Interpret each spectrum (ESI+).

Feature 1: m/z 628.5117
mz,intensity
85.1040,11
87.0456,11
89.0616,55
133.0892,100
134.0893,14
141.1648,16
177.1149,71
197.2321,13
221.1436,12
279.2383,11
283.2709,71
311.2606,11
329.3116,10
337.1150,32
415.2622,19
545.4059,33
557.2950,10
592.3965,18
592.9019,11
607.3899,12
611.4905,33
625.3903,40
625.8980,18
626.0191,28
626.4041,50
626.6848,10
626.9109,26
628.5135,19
Neutral losses: NH3 to 611.4905. Fragments with one fitting formula: 141.1648 C10H21+, 89.0616 C4H9O2+, 87.0456 C4H7O2+. Commonly read as 89.0616 (polyethylene glycol unit), though other structures fit. Retention 7.8 min.

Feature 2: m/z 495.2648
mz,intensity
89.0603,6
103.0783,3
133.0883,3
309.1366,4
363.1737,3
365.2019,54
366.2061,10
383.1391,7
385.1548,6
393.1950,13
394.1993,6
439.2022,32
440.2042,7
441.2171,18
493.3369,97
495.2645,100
Neutral losses: C4H8 to 439.2022. Fragments with one fitting formula: 89.0603 C4H9O2+. Retention 8.0 min.

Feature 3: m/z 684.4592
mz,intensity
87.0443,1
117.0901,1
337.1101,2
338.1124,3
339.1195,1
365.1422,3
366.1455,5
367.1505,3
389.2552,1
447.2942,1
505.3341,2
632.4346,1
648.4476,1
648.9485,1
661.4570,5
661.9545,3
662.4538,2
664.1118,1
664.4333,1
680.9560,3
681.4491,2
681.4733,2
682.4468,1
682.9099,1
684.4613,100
Neutral losses: 2 H2O to 648.4476. Fragments with one fitting formula: 87.0443 C4H7O2+. Retention 9.2 min.

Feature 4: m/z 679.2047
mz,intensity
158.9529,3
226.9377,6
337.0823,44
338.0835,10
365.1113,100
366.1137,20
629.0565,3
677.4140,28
Tentative formulas, best first: C35H35O14+ (score 0.31, explains 57%); C28H39O19+ (score 0.10, explains 57%). Retention 10.8 min.

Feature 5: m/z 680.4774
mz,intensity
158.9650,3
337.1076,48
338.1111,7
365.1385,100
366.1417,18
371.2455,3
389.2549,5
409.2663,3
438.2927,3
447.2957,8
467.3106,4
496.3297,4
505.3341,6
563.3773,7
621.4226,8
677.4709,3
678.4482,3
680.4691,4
Tentative formulas, best first: C35H70NO9S+ (score 0.13, explains 89%). Retention 11.2 min.

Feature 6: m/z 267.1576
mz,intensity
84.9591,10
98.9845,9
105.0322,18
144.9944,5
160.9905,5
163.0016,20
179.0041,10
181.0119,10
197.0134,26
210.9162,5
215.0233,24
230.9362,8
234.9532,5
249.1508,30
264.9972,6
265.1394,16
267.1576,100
Ion formula C13H24NaO4+; adduct and structure open. A better scan would help confirm this. Retention 12.5 min.

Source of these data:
Organism or sample type: Homo sapiens
Instrument: impact
Study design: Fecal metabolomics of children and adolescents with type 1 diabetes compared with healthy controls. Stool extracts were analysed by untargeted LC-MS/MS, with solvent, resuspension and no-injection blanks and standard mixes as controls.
Clinical group: type 1 diabetes
Method: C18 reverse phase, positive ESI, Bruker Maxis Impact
Extract: methanol-water (1:1)
Material: feces
Dataset: SEED Grants - - Fecal
